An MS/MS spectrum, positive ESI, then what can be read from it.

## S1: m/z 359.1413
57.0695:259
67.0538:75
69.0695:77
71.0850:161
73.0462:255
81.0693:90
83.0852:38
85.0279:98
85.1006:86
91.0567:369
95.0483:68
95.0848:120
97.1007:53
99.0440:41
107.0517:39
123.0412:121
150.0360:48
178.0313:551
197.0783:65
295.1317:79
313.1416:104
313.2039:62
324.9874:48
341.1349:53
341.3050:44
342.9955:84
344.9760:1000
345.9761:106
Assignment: Tentative composition C19H23N2O3S+. It comes off at 731 s.

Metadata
Organism or sample type: Homo sapiens
Instrument: Orbitrap Fusion Lumos
Material: plasma (NIST SRM 1950)
Extract: cold ethanol protein precipitation
Method: C18 HSS T3, positive mode
Study: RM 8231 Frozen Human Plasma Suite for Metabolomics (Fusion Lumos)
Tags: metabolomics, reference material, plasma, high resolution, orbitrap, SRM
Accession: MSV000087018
